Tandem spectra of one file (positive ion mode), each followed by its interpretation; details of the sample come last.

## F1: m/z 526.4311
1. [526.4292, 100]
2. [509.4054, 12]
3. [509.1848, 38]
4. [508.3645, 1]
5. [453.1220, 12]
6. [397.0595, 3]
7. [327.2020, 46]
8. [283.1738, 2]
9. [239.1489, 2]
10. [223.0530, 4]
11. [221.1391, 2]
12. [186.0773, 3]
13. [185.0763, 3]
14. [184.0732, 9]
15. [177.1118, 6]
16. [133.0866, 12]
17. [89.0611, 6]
Likely formula C27H56O8 ([M+NH4]+, ion C27H60NO8+). Likely class: Organooxygen compounds. Retention time: 2.1 min.
Annotated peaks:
  184.0732: C9H12O4+•
  186.0773: C8H12NO4+
  327.2020: C14H31O8+
  509.4054: C27H57O8+ (NH3 lost)
  526.4292: precursor

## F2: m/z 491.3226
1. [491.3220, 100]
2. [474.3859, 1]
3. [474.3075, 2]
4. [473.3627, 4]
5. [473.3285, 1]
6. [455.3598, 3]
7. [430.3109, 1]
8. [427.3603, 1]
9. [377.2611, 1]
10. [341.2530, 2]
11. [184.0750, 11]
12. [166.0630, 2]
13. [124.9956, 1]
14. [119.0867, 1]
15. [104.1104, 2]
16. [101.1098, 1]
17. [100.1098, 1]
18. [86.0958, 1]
By mass alone: 119.0867 C9H11+, 86.0958 C5H12N+. Retention time: 1.2 min.

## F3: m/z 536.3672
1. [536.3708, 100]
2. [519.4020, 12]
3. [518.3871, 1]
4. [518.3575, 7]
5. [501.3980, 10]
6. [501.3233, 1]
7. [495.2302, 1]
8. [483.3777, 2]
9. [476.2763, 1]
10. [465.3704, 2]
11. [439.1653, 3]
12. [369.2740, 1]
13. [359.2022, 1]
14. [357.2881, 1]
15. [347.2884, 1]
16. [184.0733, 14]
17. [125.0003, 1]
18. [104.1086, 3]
The ion is C27H55NO7P+. A better scan would help confirm this. Retention time: 2.1 min.

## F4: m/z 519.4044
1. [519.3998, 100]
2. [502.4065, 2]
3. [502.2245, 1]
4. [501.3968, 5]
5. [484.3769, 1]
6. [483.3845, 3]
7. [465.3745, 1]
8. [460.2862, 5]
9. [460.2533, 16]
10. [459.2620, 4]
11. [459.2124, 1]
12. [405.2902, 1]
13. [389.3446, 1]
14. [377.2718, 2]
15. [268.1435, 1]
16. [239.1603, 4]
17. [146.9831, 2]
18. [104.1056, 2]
Neutral losses: H2O to 501.3968, 2 H2O to 483.3845. Retention time: 2.2 min.

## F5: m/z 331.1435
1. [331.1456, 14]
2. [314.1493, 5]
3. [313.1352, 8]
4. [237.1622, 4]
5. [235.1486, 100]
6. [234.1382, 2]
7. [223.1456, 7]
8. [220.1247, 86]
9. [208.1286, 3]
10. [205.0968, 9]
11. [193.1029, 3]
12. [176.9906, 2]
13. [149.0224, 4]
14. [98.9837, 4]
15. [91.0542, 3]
Tentative formulas, best first: C18H20FN2O3+ (score 0.53, explains 67%); C13H23N4O4S+ (score 0.12, explains 71%). If right, neutral C18H19FN2O3, [M+H]+. If C18H20FN2O3+: fragments: 313.1352 C18H18FN2O2+, 235.1486 C15H20FO+, 205.0968 C11H13N2O2+. Retention time: 1.9 min.

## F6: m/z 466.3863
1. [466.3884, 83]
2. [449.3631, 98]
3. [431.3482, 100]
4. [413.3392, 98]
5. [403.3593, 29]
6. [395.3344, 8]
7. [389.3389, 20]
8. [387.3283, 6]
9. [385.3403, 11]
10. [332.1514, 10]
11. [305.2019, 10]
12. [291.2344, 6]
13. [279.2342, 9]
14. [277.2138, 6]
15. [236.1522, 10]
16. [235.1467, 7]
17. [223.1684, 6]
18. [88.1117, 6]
Ion formula probably C28H52NO4+. A better scan would help confirm this. Retention time: 1.7 min.

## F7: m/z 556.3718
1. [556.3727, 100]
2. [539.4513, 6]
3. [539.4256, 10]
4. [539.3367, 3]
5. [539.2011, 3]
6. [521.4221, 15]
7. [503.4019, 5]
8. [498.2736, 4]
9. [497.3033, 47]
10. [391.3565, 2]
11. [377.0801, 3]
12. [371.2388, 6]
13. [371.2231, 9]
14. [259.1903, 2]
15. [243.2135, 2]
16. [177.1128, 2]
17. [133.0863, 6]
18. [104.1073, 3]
By mass alone: 133.0863 C6H13O3+, 104.1073 C5H14NO+. Retention time: 2.3 min.

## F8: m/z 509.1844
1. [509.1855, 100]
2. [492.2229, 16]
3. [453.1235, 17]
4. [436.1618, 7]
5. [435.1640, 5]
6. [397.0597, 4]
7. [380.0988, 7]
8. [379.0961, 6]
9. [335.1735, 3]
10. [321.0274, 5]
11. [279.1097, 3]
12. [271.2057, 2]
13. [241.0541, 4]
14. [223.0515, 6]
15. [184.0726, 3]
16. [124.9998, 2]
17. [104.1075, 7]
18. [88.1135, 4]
Neutral losses: C4H8 to 453.1235. By mass alone: 104.1075 C5H14NO+. Retention time: 2.1 min.

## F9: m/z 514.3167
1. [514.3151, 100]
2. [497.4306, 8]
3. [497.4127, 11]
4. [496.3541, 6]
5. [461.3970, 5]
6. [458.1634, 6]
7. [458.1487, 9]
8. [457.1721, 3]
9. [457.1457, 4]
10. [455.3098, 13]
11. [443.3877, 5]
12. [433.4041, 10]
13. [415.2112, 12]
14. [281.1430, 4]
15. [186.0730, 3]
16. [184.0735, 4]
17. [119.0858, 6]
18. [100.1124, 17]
By mass alone: 119.0858 C9H11+, 100.1124 C6H14N+. Retention time: 2.0 min.

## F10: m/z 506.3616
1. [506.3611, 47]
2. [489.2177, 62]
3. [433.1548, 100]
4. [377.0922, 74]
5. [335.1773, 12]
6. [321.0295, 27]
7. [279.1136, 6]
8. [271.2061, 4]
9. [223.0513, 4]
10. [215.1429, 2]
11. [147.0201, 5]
Ion formula probably C26H53NO6P+. Much of the strong signal is not assigned to this ion. Retention time: 2.0 min.

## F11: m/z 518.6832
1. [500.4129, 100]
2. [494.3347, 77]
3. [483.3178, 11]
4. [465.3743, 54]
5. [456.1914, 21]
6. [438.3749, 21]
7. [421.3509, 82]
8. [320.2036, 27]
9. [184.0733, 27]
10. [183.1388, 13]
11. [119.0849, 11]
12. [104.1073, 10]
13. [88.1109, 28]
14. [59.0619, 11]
By mass alone: 119.0849 C9H11+, 104.1073 C5H14NO+. Retention time: 1.3 min.

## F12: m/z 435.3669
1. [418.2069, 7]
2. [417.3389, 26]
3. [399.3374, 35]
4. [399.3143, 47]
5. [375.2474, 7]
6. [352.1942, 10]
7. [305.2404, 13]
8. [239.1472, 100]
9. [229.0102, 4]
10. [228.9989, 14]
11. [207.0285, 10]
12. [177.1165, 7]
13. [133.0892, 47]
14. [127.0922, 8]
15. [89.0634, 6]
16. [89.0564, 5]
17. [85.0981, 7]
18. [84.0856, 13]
Ion formula probably C24H51O6+. A better scan would help confirm this. Retention time: 2.5 min.

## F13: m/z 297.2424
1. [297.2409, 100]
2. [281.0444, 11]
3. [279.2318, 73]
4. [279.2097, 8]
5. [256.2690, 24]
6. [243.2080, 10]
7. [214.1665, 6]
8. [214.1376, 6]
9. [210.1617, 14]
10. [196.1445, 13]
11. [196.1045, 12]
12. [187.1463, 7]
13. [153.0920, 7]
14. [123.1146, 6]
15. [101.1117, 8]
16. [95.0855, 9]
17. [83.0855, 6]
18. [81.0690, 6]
Neutral losses: H2O to 279.2318. By mass alone: 153.0920 C9H13O2+, 95.0855 C7H11+, 83.0855 C6H11+. Retention time: 2.4 min.

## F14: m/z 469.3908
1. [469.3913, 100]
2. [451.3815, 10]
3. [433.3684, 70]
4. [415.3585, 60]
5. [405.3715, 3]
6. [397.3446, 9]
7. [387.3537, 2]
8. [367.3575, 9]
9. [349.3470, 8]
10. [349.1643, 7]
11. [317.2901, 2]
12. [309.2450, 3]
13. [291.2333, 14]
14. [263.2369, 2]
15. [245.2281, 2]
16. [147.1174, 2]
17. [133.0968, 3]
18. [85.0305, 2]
Likely formula C28H52O5 ([M+H]+, ion C28H53O5+). Retention time: 1.5 min.
Annotated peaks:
  349.3470: C24H45O+
  367.3575: C24H47O2+
  405.3715: C27H49O2+ (CH2O2 + H2O lost)
  415.3585: C28H47O2+ (3 H2O lost)
  433.3684: C28H49O3+ (2 H2O lost)
  451.3815: C28H51O4+ (H2O lost)
  469.3913: precursor

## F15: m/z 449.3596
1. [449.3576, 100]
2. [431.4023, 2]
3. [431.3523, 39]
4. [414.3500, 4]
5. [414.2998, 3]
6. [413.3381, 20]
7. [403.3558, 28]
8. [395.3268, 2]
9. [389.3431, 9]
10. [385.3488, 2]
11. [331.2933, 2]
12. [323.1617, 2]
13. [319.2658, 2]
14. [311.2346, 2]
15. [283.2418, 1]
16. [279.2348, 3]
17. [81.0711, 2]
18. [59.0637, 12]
Neutral losses: 2 H2O to 413.3381, CH2O2 to 403.3558. Tentative formulas, best first: C26H50NaO4+ (score 0.09, explains 48%). Retention time: 1.9 min.

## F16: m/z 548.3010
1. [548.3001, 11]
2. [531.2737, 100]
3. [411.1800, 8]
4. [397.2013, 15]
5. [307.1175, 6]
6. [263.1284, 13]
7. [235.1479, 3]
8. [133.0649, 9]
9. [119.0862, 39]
Likely formula C33H38O6 ([M+NH4]+, ion C33H42NO6+). Retention time: 2.5 min.
Annotated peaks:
  119.0862: C9H11+
  133.0649: C9H9O+
  263.1284: C15H19O4+
  307.1175: C16H19O6+
  397.2013: C24H29O5+
  411.1800: C24H27O6+
  531.2737: C33H39O6+ (NH3 lost)
  548.3001: precursor

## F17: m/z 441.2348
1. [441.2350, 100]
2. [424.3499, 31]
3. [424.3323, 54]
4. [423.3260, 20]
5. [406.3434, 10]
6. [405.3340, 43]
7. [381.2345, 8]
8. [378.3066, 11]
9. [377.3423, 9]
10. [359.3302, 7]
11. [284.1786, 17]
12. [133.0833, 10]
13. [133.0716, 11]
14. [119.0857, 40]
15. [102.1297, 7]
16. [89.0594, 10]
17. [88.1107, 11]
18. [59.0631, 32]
By mass alone: 119.0857 C9H11+, 89.0594 C4H9O2+. Retention time: 1.1 min.

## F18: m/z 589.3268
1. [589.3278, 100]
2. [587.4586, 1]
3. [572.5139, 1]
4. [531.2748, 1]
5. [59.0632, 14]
Ion formula probably C35H45N2O6+. Another ion of the same compound would help confirm this. Retention time: 2.5 min.

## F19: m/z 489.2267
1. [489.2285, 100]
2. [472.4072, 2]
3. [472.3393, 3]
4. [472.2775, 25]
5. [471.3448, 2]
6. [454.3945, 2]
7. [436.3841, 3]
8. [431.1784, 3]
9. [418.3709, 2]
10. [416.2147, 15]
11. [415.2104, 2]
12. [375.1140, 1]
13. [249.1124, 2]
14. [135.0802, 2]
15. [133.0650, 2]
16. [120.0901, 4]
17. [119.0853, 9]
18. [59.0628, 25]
By mass alone: 119.0853 C9H11+. Retention time: 1.3 min.

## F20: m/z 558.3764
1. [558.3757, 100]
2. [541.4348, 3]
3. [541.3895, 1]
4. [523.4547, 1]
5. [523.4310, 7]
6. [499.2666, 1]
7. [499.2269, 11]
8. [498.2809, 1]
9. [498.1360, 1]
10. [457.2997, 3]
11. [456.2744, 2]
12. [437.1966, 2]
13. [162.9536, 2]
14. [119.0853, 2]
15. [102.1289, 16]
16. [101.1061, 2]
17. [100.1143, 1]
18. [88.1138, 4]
By mass alone: 119.0853 C9H11+. Retention time: 1.1 min.

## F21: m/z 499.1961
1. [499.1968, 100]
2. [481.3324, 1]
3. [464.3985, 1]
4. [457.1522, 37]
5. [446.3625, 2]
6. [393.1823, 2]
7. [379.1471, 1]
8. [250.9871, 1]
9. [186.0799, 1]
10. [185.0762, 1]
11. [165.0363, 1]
Ion formula probably C22H38NaO7P2+. Another ion of the same compound would help confirm this. Retention time: 1.8 min.
Annotated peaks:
  457.1522: C19H32NaO7P2+ (C3H6 lost)
  499.1968: precursor

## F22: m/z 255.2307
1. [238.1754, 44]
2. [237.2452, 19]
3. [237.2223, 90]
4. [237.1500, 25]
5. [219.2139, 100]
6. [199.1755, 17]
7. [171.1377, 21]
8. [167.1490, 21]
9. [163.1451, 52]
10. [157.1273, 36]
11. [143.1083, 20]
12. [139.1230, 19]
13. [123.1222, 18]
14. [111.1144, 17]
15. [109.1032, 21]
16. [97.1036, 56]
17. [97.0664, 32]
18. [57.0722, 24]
No annotation. Retention time: 2.1 min.

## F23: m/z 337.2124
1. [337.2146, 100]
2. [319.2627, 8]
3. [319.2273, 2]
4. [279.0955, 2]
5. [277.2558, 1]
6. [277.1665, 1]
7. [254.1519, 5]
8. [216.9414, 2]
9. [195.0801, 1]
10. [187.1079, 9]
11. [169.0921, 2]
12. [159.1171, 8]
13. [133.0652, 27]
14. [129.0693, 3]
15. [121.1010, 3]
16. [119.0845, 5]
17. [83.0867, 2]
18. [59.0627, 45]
By mass alone: 159.1171 C12H15+, 129.0693 C10H9+, 121.1010 C9H13+. Retention time: 1.1 min.

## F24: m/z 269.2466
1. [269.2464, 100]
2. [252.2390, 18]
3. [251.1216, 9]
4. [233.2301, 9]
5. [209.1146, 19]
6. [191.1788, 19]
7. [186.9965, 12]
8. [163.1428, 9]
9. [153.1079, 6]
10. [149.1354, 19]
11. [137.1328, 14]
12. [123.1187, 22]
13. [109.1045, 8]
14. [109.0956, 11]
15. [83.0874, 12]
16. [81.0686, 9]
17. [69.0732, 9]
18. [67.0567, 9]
Ion formula probably C17H33O2+. A better scan would help confirm this. Retention time: 1.1 min.

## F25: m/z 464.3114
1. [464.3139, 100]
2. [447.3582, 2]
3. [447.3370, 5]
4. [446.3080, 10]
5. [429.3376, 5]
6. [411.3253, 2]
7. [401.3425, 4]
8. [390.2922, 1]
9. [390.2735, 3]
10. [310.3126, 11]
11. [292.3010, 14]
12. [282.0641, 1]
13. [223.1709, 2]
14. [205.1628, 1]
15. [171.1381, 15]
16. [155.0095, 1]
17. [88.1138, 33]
The ion is C23H47NO6P+. Retention time: 2.1 min.

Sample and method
Run type: pooled QC
Method: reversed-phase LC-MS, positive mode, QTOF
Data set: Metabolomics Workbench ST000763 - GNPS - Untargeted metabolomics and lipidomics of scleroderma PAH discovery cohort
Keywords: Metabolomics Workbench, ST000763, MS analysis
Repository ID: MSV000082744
